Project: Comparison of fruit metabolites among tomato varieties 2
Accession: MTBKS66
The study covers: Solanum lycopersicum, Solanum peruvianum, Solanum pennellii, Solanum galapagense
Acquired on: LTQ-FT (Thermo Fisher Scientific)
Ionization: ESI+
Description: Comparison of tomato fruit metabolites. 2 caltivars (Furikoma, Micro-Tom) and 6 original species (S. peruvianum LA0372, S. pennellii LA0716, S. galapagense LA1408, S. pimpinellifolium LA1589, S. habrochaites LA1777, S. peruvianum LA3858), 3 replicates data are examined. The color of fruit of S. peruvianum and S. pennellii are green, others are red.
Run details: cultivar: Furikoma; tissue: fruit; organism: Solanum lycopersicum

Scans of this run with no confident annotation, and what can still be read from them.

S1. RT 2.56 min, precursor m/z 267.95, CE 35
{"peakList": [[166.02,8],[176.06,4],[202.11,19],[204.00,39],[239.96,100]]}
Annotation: Likely inorganic or metal-containing ion. A better scan would help confirm this. Estimated probability 0.78.

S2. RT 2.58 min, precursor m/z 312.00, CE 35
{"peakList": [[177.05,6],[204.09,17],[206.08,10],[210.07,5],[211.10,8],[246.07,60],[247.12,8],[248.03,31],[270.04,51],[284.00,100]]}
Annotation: Likely inorganic or metal-containing ion. A better scan would help confirm this. Estimated probability 0.78.

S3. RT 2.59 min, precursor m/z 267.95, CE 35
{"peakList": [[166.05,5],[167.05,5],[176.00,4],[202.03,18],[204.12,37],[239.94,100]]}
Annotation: Likely inorganic or metal-containing ion. A better scan would help confirm this. Estimated probability 0.78.

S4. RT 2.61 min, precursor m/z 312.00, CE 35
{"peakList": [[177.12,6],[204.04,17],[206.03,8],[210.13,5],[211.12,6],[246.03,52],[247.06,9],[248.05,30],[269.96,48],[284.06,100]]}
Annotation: Likely inorganic or metal-containing ion. A better scan would help confirm this. Estimated probability 0.78.

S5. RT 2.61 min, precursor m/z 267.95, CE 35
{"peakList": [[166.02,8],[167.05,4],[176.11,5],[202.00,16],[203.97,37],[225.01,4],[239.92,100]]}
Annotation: Likely inorganic or metal-containing ion. A better scan would help confirm this. Estimated probability 0.78.

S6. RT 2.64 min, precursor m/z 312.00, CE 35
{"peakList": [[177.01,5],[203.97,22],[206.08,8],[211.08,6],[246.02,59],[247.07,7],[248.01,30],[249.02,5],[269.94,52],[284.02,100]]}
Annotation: Likely inorganic or metal-containing ion. A better scan would help confirm this. Estimated probability 0.78.

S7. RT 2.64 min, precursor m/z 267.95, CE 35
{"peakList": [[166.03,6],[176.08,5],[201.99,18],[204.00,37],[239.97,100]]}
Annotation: Likely inorganic or metal-containing ion. A better scan would help confirm this. Estimated probability 0.78.

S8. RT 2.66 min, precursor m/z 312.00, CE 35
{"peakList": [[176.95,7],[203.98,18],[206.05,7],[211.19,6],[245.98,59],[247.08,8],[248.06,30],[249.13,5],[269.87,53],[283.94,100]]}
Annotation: Likely inorganic or metal-containing ion. A better scan would help confirm this. Estimated probability 0.78.

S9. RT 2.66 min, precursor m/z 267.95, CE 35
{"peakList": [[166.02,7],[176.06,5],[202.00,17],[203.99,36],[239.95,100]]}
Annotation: Likely inorganic or metal-containing ion. A better scan would help confirm this. Estimated probability 0.78.

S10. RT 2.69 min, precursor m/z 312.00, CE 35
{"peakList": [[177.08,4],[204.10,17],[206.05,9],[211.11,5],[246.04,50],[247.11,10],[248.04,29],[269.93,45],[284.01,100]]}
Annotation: Likely inorganic or metal-containing ion. A better scan would help confirm this. Estimated probability 0.78.

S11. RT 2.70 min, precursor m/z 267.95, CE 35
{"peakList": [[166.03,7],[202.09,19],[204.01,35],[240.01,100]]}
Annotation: Likely inorganic or metal-containing ion. A better scan would help confirm this. Estimated probability 0.78.

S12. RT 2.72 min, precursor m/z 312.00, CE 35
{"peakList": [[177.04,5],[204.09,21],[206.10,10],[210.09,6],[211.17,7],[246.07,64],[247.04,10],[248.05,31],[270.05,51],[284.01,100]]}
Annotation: Likely inorganic or metal-containing ion. A better scan would help confirm this. Estimated probability 0.78.

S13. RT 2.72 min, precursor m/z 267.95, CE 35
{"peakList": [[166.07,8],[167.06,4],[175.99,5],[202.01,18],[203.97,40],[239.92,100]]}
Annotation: Likely inorganic or metal-containing ion. A better scan would help confirm this. Estimated probability 0.78.

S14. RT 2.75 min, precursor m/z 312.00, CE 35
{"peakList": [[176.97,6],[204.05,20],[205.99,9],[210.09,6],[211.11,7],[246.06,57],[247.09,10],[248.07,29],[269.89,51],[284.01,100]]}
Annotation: Likely inorganic or metal-containing ion. A better scan would help confirm this. Estimated probability 0.78.

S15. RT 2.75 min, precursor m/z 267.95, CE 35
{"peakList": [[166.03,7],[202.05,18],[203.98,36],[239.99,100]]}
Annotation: Likely inorganic or metal-containing ion. A better scan would help confirm this. Estimated probability 0.78.

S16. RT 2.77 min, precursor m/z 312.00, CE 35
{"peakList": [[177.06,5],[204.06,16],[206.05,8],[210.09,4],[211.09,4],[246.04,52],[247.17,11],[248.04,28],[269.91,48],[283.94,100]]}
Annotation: Likely inorganic or metal-containing ion. A better scan would help confirm this. Estimated probability 0.78.

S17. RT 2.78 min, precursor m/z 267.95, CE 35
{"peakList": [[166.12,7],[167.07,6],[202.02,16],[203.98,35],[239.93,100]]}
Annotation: Likely inorganic or metal-containing ion. Estimated probability 0.80.

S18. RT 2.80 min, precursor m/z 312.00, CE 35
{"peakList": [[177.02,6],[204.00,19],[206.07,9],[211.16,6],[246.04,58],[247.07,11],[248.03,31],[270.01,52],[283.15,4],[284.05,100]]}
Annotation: Likely inorganic or metal-containing ion. A better scan would help confirm this. Estimated probability 0.78.

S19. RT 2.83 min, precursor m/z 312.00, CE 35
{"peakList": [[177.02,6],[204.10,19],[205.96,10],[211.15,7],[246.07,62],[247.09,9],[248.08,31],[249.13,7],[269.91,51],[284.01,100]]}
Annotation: Likely inorganic or metal-containing ion. A better scan would help confirm this. Estimated probability 0.78.

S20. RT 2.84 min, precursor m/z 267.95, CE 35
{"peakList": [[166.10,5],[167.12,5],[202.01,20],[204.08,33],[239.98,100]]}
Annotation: Likely inorganic or metal-containing ion. A better scan would help confirm this. Estimated probability 0.78.

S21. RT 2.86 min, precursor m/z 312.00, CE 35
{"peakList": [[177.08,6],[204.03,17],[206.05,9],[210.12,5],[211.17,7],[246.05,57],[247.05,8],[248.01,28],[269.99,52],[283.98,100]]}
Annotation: Likely inorganic or metal-containing ion. A better scan would help confirm this. Estimated probability 0.78.

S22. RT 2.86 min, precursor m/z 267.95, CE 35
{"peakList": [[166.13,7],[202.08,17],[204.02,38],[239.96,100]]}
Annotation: Likely inorganic or metal-containing ion. A better scan would help confirm this. Estimated probability 0.78.

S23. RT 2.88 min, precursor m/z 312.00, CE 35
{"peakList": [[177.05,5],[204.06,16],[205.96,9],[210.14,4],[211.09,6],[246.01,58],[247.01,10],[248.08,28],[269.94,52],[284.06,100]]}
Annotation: Likely inorganic or metal-containing ion. A better scan would help confirm this. Estimated probability 0.78.

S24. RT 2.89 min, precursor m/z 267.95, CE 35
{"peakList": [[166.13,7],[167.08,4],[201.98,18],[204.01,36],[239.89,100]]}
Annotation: Likely inorganic or metal-containing ion. A better scan would help confirm this. Estimated probability 0.78.

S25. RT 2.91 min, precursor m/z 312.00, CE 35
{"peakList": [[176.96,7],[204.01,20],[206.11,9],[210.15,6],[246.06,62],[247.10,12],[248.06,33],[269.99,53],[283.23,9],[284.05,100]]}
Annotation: Likely inorganic or metal-containing ion. A better scan would help confirm this. Estimated probability 0.78.

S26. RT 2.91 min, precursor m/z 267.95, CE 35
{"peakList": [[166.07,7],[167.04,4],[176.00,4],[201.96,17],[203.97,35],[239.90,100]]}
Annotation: Likely inorganic or metal-containing ion. Estimated probability 0.80.

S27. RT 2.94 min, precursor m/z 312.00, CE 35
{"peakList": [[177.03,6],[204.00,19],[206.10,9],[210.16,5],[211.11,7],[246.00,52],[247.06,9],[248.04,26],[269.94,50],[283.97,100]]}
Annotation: Likely inorganic or metal-containing ion. A better scan would help confirm this. Estimated probability 0.78.

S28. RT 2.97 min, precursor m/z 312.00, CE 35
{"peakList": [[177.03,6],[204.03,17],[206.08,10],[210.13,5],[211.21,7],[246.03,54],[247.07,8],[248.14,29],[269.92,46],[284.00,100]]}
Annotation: Likely inorganic or metal-containing ion. A better scan would help confirm this. Estimated probability 0.78.

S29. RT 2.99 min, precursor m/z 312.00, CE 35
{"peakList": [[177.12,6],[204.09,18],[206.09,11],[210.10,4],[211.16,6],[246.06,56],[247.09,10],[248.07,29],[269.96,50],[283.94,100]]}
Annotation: Likely inorganic or metal-containing ion. A better scan would help confirm this. Estimated probability 0.78.

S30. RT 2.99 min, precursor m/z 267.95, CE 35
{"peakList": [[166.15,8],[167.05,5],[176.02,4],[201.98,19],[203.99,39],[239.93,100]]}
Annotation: Likely inorganic or metal-containing ion. A better scan would help confirm this. Estimated probability 0.78.
